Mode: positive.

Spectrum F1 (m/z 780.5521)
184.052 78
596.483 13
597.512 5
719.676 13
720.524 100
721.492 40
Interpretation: Tentative composition C44H79NO8P+. A better scan would help confirm this. Much of the strong signal is not assigned to this ion. Retention time: 1063 s.

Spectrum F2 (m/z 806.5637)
146.982 43 C2H5NaO4P+
601.519 25 C39H69O4+
623.501 100
624.504 5
747.493 56 C41H73NaO8P+ (loss of C3H9N)
806.567 32 C44H82NNaO8P+ precursor
Interpretation: Tentative composition C44H82NNaO8P+. (p = 0.74). Retention time: 1175 s.

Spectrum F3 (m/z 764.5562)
184.050 100
524.336 11
584.576 4 C40H74NO+
623.514 17 C38H72O4P+
704.614 4
705.588 4
Interpretation: Tentative composition C44H79NO7P+. A better scan would help confirm this. (p = 0.72). Retention time: 1109 s.

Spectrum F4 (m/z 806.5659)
184.050 30
622.551 14
623.557 4
745.708 13
746.545 100 C44H77NO6P+ (loss of C2H4O2)
747.486 35
Interpretation: Tentatively the lipid PC 38:6 (C46H80NO8P, [M+H]+). (p = 0.59). Retention time: 1061 s.

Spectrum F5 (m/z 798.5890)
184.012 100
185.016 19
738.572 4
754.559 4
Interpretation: Tentative composition C45H83NO8P+. What was isolated is the M+2 isotope of that ion. (p = 0.59). Retention time: 1190 s.

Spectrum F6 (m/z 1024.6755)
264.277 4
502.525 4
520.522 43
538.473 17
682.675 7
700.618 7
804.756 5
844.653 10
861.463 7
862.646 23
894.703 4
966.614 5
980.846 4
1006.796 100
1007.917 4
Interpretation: Tentative composition C52H98NO18+. A better scan would help confirm this. Much of the strong signal is not assigned to this ion. Retention time: 1066 s.

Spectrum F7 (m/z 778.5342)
146.982 55 C2H5NaO4P+
184.073 13
573.487 30 C37H65O4+
595.470 100
719.462 47 C39H69NaO8P+ (loss of C3H9N)
778.535 23 C42H78NNaO8P+ precursor
Interpretation: Tentative composition C42H78NNaO8P+. Class: Glycerophospholipids. (p = 0.51). Retention time: 1068 s.

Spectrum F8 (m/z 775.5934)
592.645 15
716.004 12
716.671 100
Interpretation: Tentative composition C42H84N2O8P+. Much of the strong signal is not assigned to this ion. Retention time: 1167 s.

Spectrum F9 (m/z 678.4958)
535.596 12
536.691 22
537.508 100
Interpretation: Reads as inorganic or metal-containing ion. (p = 0.80). Retention time: 1086 s.

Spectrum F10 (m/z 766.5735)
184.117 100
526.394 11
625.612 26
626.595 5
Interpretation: Tentative composition C44H81NO7P+. A better scan would help confirm this. Much of the strong signal is not assigned to this ion. Retention time: 1179 s.

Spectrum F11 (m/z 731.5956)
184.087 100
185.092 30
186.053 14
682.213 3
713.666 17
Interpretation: Tentatively the lipid SM 36:2;O2 (C41H81N2O6P, [M+H]+). What was isolated is the M+2 isotope of that ion. (p = 0.65). Retention time: 1120 s.

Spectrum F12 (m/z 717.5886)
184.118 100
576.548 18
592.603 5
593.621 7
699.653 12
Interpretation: Tentative composition C40H82N2O6P+. A better scan would help confirm this. Much of the strong signal is not assigned to this ion. Retention time: 1164 s.

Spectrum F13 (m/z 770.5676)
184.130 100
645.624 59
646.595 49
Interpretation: Tentative composition C43H81NO8P+. Much of the strong signal is not assigned to this ion. Retention time: 1094 s.

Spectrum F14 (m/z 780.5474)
146.982 100 C2H5NaO4P+
184.073 4
465.235 5
502.327 3
575.503 45 C37H67O4+
597.484 76
721.478 15 C39H71NaO8P+ (loss of C3H9N)
780.540 3
Interpretation: C42H80NNaO8P+; most likely C42H80NO8P as [M+Na]+. No structure assigned. (p = 0.83). Retention time: 1148 s.

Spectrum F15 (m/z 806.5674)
184.069 100
622.519 10 C41H68NO3+
623.580 4
745.581 7
746.546 85 C44H77NO6P+ (loss of C2H4O2)
747.521 32 C43H74NO7P+•
Interpretation: The ion is C46H81NO8P+. (p = 0.92). Retention time: 1118 s.

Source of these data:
Mass spectrometer: LTQ Velos ETD
Study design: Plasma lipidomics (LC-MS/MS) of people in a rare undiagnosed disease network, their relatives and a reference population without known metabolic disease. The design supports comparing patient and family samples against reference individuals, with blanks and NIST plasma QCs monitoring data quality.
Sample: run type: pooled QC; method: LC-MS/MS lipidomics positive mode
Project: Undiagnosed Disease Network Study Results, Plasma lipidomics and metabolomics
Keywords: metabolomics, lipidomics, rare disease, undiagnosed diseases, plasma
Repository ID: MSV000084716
